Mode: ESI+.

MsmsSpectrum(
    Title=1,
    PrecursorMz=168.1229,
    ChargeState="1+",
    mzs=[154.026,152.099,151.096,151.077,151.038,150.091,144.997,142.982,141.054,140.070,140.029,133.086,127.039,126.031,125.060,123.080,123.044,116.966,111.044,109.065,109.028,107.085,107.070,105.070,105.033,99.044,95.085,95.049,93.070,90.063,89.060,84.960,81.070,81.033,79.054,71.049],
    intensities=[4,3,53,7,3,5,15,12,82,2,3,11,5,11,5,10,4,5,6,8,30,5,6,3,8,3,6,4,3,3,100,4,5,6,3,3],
    assignment=["","","C6H15O4+","","","","","","","","","C6H13O3+","","","","","","","","","","","C4H11O3+","","","","","","","","C4H9O2+","","","C5H5O+","",""]
)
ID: Tentatively Triethylene glycol, OCCOCCOCCO (C6H14O4, [M+NH4]+). Confidence 0.65. RT = 0.4 min.
Chance of each structure for C6H14O4 [M+NH4]+: Triethylene glycol, OCCOCCOCCO (0.65); none of these (0.35)

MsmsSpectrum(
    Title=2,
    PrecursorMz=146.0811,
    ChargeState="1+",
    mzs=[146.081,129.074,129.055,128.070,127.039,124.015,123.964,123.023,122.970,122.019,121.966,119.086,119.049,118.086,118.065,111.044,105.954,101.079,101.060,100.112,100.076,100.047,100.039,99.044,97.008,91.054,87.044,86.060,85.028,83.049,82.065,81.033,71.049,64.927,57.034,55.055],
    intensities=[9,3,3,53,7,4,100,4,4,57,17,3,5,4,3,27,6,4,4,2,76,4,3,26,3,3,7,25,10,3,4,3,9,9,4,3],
    assignment=["precursor","","","C6H10NO2+","","","","","","","","","","C5H12NO2+","","C6H7O2+","","","C5H9O2+","","C5H10NO+","","","C5H7O2+","","","C4H7O2+","C4H8NO+","C4H5O2+","","C5H8N+","","C4H7O+","","",""]
)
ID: Likely formula C6H11NO3 ([M+H]+, ion C6H12NO3+). Confidence 0.93. RT = 0.4 min

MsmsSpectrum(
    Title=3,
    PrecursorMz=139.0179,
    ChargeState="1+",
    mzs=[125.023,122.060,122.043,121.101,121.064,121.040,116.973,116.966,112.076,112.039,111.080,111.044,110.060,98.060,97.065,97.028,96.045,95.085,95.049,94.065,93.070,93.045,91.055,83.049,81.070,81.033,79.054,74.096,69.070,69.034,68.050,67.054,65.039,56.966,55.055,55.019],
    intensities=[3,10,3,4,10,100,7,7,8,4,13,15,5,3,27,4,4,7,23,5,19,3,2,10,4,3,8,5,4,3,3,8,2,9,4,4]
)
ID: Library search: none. Formula: undetermined. RT = 0.4 min

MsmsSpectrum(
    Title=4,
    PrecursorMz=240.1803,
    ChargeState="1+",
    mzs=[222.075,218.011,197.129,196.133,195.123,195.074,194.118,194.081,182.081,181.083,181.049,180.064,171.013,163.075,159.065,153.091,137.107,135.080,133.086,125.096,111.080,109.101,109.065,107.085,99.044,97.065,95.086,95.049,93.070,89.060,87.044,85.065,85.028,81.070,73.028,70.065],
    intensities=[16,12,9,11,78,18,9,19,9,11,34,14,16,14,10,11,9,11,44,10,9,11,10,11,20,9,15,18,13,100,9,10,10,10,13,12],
    assignment=["","","","","C8H19O5+","","","","","","","","","","","","","","","C8H13O+","C7H11O+","C8H13+","C7H9O+","C8H11+","C5H7O2+","C6H9O+","C7H11+","C6H7O+","C7H9+","C4H9O2+","C4H7O2+","C5H9O+","C4H5O2+","C6H9+","C3H5O2+",""]
)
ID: Likely formula C10H22O5 ([M+NH4]+, ion C10H26NO5+). Class: Organooxygen compounds. A better scan would help confirm this. Confidence 0.88. RT = 0.4 min.
Chance of each structure for C10H22O5 [M+NH4]+: 3,6,9,12-Tetraoxatetradecan-1-ol, CCOCCOCCOCCOCCO (0.39); none of these (0.61)

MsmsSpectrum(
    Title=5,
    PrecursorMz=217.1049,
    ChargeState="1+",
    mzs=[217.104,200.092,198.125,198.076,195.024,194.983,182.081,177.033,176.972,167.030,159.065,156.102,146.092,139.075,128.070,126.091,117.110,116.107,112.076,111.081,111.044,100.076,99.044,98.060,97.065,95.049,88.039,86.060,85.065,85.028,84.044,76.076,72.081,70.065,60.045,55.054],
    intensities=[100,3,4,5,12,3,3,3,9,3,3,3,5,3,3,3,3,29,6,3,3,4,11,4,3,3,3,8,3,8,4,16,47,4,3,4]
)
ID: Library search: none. Formula: undetermined. Fragments with one fitting formula: 159.065 C7H11O4+, 146.092 C5H12N3O2+, 126.091 C7H12NO+, 112.076 C6H10NO+, 100.076 C5H10NO+, 98.060 C5H8NO+, 86.060 C4H8NO+, 84.044 C4H6NO+, 76.076 C3H10NO+, 72.081 C4H10N+, 70.065 C4H8N+, 60.045 C2H6NO+, 55.054 C4H7+. RT = 0.5 min

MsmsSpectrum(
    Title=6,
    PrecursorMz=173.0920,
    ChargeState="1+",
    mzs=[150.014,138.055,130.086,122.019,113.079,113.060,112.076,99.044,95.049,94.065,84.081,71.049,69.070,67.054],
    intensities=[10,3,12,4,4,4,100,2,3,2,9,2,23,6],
    assignment=["","","C6H12NO2+","","","C6H9O2+","C6H10NO+","","","","C5H10N+","","C5H9+","C5H7+"]
)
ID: Likely formula C7H12N2O3 ([M+H]+, ion C7H13N2O3+). Confidence 0.73. RT = 0.5 min

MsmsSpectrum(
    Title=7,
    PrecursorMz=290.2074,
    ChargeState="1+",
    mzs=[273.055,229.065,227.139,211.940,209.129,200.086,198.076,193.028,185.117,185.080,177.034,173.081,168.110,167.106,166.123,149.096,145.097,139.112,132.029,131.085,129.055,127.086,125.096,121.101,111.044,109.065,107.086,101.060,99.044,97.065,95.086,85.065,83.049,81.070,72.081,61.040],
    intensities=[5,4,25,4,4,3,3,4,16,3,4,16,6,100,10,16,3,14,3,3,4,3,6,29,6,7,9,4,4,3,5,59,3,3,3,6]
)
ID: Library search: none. Tentative formulas, best first: C13H28N3O4+, score 0.38. Fragments with one fitting formula: 173.081 C8H13O4+, 166.123 C10H16NO+, 139.112 C9H15O+, 125.096 C8H13O+, 121.101 C9H13+, 111.044 C6H7O2+, 109.065 C7H9O+, 107.086 C8H11+, 85.065 C5H9O+. RT = 0.5 min

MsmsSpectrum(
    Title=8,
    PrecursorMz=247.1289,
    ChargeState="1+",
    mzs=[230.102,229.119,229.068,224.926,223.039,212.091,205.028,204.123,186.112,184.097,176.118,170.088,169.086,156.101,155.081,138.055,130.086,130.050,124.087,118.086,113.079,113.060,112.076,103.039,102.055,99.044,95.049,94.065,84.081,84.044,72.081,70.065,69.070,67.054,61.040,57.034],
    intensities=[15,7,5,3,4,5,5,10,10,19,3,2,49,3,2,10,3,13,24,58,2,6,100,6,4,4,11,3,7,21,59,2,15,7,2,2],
    assignment=["C10H16NO5+","C10H17N2O4+","","","","C10H14NO4+","","C9H18NO4+","C9H16NO3+","C9H14NO3+","","","C9H13O3+","","","C7H8NO2+","","C5H8NO3+","","C5H12NO2+","","C6H9O2+","C6H10NO+","C4H7O3+","C4H8NO2+","","C6H7O+","","C5H10N+","C4H6NO+","C4H10N+","","C5H9+","C5H7+","",""]
)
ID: Likely formula C10H18N2O5 ([M+H]+, ion C10H19N2O5+). Class: Carboxylic acids and derivatives. A better scan would help confirm this. Confidence 0.83. RT = 0.5 min.
Chance of each structure for C10H18N2O5 [M+H]+: gamma-glutamylvaline, CC(C)C(NC(=O)CCC(N)C(=O)O)C(=O)O (0.17); 2-amino-5-[[(1S)-1-carboxybutyl]amino]-5-oxopentanoic acid, CCCC(NC(=O)CCC(N)C(=O)O)C(=O)O (0.10); H-glu-val-oh, CC(C)C(NC(=O)C(N)CCC(=O)O)C(=O)O (0.04); none of these (0.69)

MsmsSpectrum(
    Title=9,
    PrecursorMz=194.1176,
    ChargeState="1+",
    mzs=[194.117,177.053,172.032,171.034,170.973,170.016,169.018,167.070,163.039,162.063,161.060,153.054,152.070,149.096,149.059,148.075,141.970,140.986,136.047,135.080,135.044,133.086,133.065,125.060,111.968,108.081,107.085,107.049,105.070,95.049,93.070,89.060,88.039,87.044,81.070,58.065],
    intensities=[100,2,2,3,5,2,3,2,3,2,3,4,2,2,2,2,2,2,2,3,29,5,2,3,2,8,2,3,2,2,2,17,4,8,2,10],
    assignment=["precursor","","","","","","","","","","","","C8H10NO2+","C10H13O+","C9H9O2+","C9H10NO+","","","","C9H11O+","C8H7O2+","","C9H9O+","C7H9O2+","","C7H10N+","C8H11+","C7H7O+","C8H9+","C6H7O+","C7H9+","","C3H6NO2+","C4H7O2+","C6H9+","C3H8N+"]
)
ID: Likely formula C11H15NO2 ([M+H]+, ion C11H16NO2+). Confidence 0.90. RT = 0.5 min

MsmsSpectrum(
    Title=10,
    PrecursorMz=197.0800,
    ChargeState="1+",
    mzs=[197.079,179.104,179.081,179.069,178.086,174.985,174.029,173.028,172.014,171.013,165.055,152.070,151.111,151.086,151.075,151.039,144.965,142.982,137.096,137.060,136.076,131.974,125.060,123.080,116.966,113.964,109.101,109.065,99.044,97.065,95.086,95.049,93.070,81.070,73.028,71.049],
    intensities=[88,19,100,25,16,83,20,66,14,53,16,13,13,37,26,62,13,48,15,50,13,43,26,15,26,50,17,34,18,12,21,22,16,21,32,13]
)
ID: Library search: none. Formula: undetermined. Neutral losses: H2O to 179.069, CH2O2 to 151.075, C2H6O to 151.039, C2H4O2 to 137.060. Fragments with one fitting formula: 152.070 C8H10NO2+, 151.086 C8H11N2O+, 137.096 C9H13O+, 137.060 C8H9O2+, 136.076 C8H10NO+, 125.060 C7H9O2+, 123.080 C8H11O+, 109.101 C8H13+, 109.065 C7H9O+, 99.044 C5H7O2+, 97.065 C6H9O+, 95.086 C7H11+, 95.049 C6H7O+, 93.070 C7H9+, 81.070 C6H9+, 73.028 C3H5O2+, 71.049 C4H7O+. RT = 0.5 min

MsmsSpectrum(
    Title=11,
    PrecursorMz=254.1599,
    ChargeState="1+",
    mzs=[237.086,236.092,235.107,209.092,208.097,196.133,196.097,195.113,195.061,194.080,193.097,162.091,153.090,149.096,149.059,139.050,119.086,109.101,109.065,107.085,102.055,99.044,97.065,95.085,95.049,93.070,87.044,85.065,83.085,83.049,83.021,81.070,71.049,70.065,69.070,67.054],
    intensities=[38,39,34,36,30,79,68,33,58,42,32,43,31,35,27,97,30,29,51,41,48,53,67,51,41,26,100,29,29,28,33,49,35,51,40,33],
    assignment=["","","","","","","","","","","","","C9H13O2+","","","","C9H11+","C8H13+","C7H9O+","C8H11+","","C5H7O2+","C6H9O+","C7H11+","C6H7O+","C7H9+","C4H7O2+","C5H9O+","C6H11+","C5H7O+","","C6H9+","C4H7O+","","C5H9+","C5H7+"]
)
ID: The ion is C10H24NO6+. A better scan would help confirm this. Confidence 0.96. RT = 0.5 min

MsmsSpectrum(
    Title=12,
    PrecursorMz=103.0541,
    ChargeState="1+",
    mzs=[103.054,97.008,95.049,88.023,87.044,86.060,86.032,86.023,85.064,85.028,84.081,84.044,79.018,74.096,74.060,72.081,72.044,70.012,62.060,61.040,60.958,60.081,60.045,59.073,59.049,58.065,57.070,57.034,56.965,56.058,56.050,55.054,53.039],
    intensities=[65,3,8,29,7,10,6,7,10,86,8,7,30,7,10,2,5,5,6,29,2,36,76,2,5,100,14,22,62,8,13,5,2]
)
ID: Tentative composition C8H7+. This spectrum alone may not be enough to confirm it. Much of the strong signal is not assigned to this ion. RT = 0.5 min

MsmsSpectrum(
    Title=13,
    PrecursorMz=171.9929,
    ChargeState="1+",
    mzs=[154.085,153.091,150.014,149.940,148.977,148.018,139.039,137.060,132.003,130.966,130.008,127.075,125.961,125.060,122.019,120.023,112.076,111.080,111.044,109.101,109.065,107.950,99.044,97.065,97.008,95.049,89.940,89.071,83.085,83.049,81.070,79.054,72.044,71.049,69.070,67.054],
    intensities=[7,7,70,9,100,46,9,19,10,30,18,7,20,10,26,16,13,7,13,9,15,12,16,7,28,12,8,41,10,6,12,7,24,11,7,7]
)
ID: Likely inorganic or metal-containing ion. A better scan would help confirm this. Confidence 0.78. RT = 0.5 min

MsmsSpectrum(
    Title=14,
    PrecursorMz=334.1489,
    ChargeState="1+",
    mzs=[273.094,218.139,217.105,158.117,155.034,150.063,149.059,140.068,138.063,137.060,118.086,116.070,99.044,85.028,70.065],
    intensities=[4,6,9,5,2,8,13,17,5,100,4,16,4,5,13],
    assignment=["","C10H20NO4+","","C8H16NO2+","","","C9H9O2+","","","C8H9O2+","","","","C4H5O2+",""]
)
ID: Tentatively vanilloloside, COc1cc(CO)ccc1OC1OC(CO)C(O)C(O)C1O or a related isomer (C14H20O8, [M+NH4]+). Confidence 0.59. RT = 0.5 min.
Chance of each structure for C14H20O8 [M+NH4]+: vanilloloside, COc1cc(CO)ccc1OC1OC(CO)C(O)C(O)C1O (0.24); COc1ccc(CO)cc1OC1OC(CO)C(O)C(O)C1O (in silico) (0.03); none of these (0.73)

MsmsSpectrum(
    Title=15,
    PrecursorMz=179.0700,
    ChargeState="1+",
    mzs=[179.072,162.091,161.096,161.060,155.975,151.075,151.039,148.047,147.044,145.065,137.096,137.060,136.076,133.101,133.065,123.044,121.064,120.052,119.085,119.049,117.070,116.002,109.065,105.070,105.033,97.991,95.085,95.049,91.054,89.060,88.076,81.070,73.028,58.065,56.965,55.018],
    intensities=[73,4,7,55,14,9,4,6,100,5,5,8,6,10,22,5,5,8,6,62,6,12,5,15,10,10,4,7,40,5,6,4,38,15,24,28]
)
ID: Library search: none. Formula: undetermined. Neutral losses: H2O to 161.060, CH4O to 147.044, CH2O2 to 133.065, C2H4O2 to 119.049. Fragments with one fitting formula: 151.075 C9H11O2+, 137.060 C8H9O2+, 119.085 C9H11+, 117.070 C9H9+, 105.070 C8H9+, 95.049 C6H7O+, 91.054 C7H7+, 88.076 C4H10NO+, 73.028 C3H5O2+, 58.065 C3H8N+, 55.018 C3H3O+. Commonly read as 91.054 (benzyl or tropylium), though other structures fit. RT = 0.5 min

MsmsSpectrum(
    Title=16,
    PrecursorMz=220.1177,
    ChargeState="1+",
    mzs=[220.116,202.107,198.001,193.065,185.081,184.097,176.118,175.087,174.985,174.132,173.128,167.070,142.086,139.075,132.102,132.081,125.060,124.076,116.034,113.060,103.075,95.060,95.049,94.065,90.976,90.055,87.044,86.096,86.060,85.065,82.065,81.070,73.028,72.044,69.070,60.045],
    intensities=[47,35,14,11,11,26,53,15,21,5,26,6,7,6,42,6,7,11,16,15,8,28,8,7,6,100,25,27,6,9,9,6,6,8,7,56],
    assignment=["precursor","C9H16NO4+","","","C9H13O4+","C9H14NO3+","","","","","","C9H11O3+","C7H12NO2+","C8H11O2+","C6H14NO2+","","C7H9O2+","C7H10NO+","C4H6NO3+","C6H9O2+","C5H11O2+","","C6H7O+","C6H8N+","","C3H8NO2+","C4H7O2+","C5H12N+","C4H8NO+","C5H9O+","C5H8N+","C6H9+","C3H5O2+","C3H6NO+","C5H9+","C2H6NO+"]
)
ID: [M+H]+ of C9H17NO5; probably pantothenic acid, CC(C)(CO)C(O)C(=O)NCCC(=O)O or a near isomer. Confidence 0.75. RT = 0.6 min.
Chance of each structure for C9H17NO5 [M+H]+: pantothenic acid, CC(C)(CO)C(O)C(=O)NCCC(=O)O (0.48); CC(C)(CO)C(O)C(=O)OCCC(N)=O (0.06); none of these (0.46)

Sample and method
Mass spectrometer: Q Exactive
This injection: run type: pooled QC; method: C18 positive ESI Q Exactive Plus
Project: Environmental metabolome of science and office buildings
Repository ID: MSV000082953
